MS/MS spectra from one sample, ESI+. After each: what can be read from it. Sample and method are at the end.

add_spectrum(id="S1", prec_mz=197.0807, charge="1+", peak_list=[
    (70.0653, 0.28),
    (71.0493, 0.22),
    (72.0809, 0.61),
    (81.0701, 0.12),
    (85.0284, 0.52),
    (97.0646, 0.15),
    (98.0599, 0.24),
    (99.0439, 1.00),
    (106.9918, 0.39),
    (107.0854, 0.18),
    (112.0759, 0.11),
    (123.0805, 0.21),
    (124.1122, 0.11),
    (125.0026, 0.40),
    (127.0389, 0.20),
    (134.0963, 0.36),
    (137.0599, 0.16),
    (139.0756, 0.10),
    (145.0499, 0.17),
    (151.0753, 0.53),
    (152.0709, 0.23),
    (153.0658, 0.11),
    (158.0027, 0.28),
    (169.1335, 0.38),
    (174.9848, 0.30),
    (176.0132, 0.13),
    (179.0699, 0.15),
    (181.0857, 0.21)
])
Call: Possibly a dimer of the ion at 99.0439. Precursor loses H2O to 179.0699, CH2O2 to 151.0753, C2H4O2 to 137.0599, C2H2O3 to 123.0805. Small ions: 153.0658 C7H9N2O2+, 152.0709 C8H10NO2+, 145.0499 C6H9O4+, 139.0756 C8H11O2+, 137.0599 C8H9O2+, 134.0963 C9H12N+, 127.0389 C6H7O3+, 123.0805 C8H11O+, 107.0854 C8H11+, 99.0439 C5H7O2+, 97.0646 C6H9O+, 85.0284 C4H5O2+, 81.0701 C6H9+, 71.0493 C4H7O+. Formula: undetermined. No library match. Retention time: 1.6 min.

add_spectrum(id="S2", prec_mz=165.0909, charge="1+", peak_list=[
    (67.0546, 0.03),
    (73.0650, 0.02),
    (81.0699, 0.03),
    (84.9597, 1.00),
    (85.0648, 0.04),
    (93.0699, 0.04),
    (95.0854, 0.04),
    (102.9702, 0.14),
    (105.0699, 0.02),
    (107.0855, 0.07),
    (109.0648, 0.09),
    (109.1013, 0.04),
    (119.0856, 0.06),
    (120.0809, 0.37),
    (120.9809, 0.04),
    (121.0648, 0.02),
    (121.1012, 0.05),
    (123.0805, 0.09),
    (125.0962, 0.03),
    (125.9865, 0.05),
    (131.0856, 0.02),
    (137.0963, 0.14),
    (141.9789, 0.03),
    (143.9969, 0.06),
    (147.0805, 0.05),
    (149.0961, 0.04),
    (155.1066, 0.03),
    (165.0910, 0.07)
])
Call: Precursor loses CO to 137.0963. Small ions: 137.0963 C9H13O+, 123.0805 C8H11O+, 120.0809 C8H10N+, 119.0856 C9H11+, 109.0648 C7H9O+, 107.0855 C8H11+. Formula: undetermined. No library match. Retention time: 1.6 min.

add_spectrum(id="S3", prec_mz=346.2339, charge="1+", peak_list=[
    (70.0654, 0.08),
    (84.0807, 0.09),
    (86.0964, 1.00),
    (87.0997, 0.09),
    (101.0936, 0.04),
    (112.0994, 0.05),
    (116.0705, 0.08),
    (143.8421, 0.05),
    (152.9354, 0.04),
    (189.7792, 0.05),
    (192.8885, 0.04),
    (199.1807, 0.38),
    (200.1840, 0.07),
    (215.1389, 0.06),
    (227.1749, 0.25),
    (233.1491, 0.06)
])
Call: Tentatively Leu-Leu-Thr, CC(C)CC(N)C(=O)NC(CC(C)C)C(=O)NC(C(=O)O)C(C)O or a related isomer (C16H31N3O5, [M+H]+). (p = 0.50). Retention time: 1.7 min.
Peak formulas, by exact mass: m/z 70.0654 C4H8N+; m/z 84.0807 C5H10N+; m/z 86.0964 C5H12N+; m/z 116.0705 C5H10NO2+; m/z 199.1807 C11H23N2O+ (loss of C5H9NO4); m/z 215.1389 C10H19N2O3+ (loss of C6H13NO2); m/z 227.1749 C12H23N2O2+ (loss of C4H9NO3); m/z 233.1491 C10H21N2O4+ (loss of C6H11NO)

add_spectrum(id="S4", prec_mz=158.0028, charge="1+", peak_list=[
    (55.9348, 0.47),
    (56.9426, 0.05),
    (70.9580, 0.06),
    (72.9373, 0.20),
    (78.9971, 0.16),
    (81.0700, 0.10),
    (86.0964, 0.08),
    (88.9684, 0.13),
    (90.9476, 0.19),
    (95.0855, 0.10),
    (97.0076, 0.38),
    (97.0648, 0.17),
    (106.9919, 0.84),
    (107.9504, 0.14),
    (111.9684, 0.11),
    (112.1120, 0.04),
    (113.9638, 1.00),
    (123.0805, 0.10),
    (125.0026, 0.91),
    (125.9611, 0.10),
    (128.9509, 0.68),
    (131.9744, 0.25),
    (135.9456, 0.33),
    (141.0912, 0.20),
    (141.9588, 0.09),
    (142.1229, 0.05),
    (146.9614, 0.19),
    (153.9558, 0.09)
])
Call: Likely iron adduct ion: FeC5H10O2+. (p = 0.97). Retention time: 1.5 min.

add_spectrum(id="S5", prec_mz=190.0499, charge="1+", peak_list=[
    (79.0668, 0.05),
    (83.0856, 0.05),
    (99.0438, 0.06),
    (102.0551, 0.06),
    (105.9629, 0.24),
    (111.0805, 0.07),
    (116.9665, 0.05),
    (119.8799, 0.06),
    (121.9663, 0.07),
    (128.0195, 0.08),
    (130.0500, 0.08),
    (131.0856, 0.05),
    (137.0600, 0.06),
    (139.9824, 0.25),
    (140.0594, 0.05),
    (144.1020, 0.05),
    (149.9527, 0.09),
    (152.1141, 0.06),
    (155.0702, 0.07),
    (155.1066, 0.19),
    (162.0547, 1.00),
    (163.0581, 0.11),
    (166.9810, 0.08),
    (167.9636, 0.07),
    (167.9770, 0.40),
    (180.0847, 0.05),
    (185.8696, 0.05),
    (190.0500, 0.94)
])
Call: Likely Kynurenic acid, O=C(O)c1cc(=O)c2ccccc2[nH]1 (C10H7NO3, [M+H]+). Retention time: 1.6 min.

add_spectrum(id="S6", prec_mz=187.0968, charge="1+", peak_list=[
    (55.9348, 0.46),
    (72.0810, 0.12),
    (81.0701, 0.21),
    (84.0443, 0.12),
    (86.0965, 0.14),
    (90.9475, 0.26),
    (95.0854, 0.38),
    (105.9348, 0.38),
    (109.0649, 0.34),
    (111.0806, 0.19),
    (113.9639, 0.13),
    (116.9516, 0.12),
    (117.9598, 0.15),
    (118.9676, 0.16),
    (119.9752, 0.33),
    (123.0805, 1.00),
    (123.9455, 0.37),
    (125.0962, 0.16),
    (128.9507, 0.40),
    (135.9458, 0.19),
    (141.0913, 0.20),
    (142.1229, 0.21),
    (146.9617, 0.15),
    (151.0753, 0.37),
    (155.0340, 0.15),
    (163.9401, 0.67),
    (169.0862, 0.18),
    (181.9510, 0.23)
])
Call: Precursor loses H2O to 169.0862, 2 H2O to 151.0753, CH2O2 to 141.0913, CH2O2 + H2O to 123.0805. Small ions: 169.0862 C9H13O3+, 141.0913 C8H13O2+, 125.0962 C8H13O+, 123.0805 C8H11O+, 111.0806 C7H11O+, 109.0649 C7H9O+, 95.0854 C7H11+, 81.0701 C6H9+. Formula: undetermined. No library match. Retention time: 1.7 min.

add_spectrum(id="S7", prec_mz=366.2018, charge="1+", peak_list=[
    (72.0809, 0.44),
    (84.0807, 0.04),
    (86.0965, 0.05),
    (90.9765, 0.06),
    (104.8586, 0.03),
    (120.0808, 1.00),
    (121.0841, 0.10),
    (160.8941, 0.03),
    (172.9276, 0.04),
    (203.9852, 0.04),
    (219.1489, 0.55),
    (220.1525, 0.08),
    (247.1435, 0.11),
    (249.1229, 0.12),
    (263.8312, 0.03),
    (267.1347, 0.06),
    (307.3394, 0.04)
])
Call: Likely formula C18H27N3O5 ([M+H]+, ion C18H28N3O5+). (p = 0.99). Retention time: 1.6 min.
Peak formulas, by exact mass: m/z 72.0809 C4H10N+; m/z 84.0807 C5H10N+; m/z 86.0965 C5H12N+; m/z 120.0808 C8H10N+; m/z 219.1489 C13H19N2O+ (loss of C5H9NO4); m/z 247.1435 C14H19N2O2+ (loss of C4H9NO3); m/z 249.1229 C13H17N2O3+ (loss of C5H11NO2); m/z 267.1347 C13H19N2O4+ (loss of C5H9NO)
Possible structures for C18H27N3O5 [M+H]+ (probability): 30% Val-Phe-Thr, CC(C)C(N)C(=O)NC(Cc1ccccc1)C(=O)NC(C(=O)O)C(C)O; 3% Phe-Val-Thr, CC(C)C(NC(=O)C(N)Cc1ccccc1)C(=O)NC(C(=O)O)C(C)O; 67% none of these

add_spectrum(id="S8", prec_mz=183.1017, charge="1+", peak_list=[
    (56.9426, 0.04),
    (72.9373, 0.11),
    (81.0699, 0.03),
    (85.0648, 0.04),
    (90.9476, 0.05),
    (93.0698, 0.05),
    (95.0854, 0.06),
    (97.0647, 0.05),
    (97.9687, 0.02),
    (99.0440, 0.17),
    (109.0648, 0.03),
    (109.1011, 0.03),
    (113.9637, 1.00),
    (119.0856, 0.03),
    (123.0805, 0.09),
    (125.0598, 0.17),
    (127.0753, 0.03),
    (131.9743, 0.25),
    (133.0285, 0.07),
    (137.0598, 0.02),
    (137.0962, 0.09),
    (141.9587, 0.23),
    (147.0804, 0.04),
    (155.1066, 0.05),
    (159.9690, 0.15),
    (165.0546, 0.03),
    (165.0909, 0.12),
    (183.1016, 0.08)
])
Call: Reads as inorganic or metal-containing ion. (p = 0.80). Retention time: 1.5 min.
